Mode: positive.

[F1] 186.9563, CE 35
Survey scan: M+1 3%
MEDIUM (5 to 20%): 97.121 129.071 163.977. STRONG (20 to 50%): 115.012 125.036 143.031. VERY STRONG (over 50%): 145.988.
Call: Likely inorganic or metal-containing ion. This scan alone may not settle the call. Eluted at 9.1 min.

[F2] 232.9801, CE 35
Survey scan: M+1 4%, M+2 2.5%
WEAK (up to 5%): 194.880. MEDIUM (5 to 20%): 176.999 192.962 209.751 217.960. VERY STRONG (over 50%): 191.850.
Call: Likely inorganic or metal-containing ion. This scan alone may not settle the call. Eluted at 9.2 min.

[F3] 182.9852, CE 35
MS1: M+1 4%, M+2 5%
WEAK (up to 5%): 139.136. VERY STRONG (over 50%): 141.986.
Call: Likely inorganic or metal-containing ion. Eluted at 9.2 min.

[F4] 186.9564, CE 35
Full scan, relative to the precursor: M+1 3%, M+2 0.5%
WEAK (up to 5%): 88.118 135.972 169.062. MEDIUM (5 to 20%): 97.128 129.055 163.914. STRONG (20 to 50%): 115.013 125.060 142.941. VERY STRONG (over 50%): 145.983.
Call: Likely inorganic or metal-containing ion. This scan alone may not settle the call. Eluted at 9.2 min.

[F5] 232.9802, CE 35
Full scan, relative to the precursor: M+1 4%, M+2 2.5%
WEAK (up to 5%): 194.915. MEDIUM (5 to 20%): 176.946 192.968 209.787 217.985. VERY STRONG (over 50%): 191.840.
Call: Likely inorganic or metal-containing ion. This scan alone may not settle the call. Eluted at 9.2 min.

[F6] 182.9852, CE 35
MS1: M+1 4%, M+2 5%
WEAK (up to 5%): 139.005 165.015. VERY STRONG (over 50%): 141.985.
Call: Likely inorganic or metal-containing ion. This scan alone may not settle the call. Eluted at 9.2 min.

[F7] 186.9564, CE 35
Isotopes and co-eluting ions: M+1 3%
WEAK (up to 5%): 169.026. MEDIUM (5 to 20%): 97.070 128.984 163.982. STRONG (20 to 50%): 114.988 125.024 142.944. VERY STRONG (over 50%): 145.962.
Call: Likely inorganic or metal-containing ion. This scan alone may not settle the call. Eluted at 9.2 min.

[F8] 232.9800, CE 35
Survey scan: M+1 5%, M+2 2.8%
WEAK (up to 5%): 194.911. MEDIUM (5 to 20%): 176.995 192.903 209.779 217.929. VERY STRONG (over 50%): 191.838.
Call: Likely inorganic or metal-containing ion. This scan alone may not settle the call. Eluted at 9.3 min.

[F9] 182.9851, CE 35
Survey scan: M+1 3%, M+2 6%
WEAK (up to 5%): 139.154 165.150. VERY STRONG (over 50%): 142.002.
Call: Likely inorganic or metal-containing ion. This scan alone may not settle the call. Eluted at 9.3 min.

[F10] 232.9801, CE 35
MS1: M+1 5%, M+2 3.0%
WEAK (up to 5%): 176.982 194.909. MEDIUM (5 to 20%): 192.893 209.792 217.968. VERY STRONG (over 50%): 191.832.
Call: Likely inorganic or metal-containing ion. Eluted at 9.3 min.

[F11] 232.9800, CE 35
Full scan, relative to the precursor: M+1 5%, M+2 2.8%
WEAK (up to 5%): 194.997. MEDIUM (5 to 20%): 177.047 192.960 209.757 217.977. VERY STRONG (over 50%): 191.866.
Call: Likely inorganic or metal-containing ion. This scan alone may not settle the call. Eluted at 9.3 min.

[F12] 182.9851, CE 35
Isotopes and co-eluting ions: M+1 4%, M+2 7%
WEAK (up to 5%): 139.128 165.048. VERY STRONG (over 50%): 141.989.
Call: Likely inorganic or metal-containing ion. This scan alone may not settle the call. Eluted at 9.3 min.

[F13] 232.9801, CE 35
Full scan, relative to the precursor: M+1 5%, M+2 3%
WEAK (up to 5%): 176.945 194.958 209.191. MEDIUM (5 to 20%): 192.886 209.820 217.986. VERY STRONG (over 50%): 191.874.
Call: Likely inorganic or metal-containing ion. This scan alone may not settle the call. Eluted at 9.4 min.

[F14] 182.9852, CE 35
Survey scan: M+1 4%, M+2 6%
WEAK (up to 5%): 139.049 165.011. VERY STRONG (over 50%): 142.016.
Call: Likely inorganic or metal-containing ion. This scan alone may not settle the call. Eluted at 9.4 min.

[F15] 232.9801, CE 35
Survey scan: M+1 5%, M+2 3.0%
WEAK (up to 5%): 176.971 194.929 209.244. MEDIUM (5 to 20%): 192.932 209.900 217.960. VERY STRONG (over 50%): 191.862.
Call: Likely inorganic or metal-containing ion. This scan alone may not settle the call. Eluted at 9.4 min.

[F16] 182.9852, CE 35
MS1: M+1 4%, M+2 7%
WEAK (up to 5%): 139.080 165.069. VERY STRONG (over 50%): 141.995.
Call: Likely inorganic or metal-containing ion. This scan alone may not settle the call. Eluted at 9.4 min.

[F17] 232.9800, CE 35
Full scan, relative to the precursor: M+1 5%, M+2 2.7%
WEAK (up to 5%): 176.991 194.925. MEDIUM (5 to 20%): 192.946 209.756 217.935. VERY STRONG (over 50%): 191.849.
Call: Likely inorganic or metal-containing ion. Eluted at 9.5 min.

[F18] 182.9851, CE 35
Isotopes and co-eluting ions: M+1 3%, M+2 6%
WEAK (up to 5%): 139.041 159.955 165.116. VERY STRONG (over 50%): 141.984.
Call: Likely inorganic or metal-containing ion. Eluted at 9.5 min.

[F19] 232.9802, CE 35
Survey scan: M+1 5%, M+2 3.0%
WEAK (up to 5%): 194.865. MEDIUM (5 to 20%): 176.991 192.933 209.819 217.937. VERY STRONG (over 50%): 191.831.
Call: Likely inorganic or metal-containing ion. This scan alone may not settle the call. Eluted at 9.5 min.

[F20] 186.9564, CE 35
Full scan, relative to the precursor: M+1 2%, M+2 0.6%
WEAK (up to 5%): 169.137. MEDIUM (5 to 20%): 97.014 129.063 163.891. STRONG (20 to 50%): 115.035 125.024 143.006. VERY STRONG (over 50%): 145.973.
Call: Likely inorganic or metal-containing ion. This scan alone may not settle the call. Eluted at 9.5 min.

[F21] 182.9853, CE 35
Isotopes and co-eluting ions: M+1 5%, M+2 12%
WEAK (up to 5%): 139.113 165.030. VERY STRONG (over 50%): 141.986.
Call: Likely inorganic or metal-containing ion. Eluted at 9.5 min.

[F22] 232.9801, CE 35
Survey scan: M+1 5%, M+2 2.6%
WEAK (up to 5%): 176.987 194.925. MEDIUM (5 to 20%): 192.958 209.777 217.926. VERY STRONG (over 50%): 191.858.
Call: Likely inorganic or metal-containing ion. Eluted at 9.5 min.

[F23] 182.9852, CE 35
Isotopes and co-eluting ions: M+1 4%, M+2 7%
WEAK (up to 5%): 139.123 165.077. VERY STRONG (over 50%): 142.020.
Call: Likely inorganic or metal-containing ion. This scan alone may not settle the call. Eluted at 9.6 min.

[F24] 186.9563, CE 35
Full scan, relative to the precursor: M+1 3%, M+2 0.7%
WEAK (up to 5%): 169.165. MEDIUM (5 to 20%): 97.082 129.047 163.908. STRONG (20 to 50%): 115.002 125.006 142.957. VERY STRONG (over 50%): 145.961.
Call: Likely inorganic or metal-containing ion. This scan alone may not settle the call. Eluted at 9.6 min.

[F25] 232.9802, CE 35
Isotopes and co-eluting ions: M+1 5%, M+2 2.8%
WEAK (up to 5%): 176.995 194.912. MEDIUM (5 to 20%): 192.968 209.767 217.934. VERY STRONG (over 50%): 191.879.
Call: Likely inorganic or metal-containing ion. Eluted at 9.6 min.

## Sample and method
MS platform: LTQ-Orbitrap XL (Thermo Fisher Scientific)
Run details: blank or medium control
Study: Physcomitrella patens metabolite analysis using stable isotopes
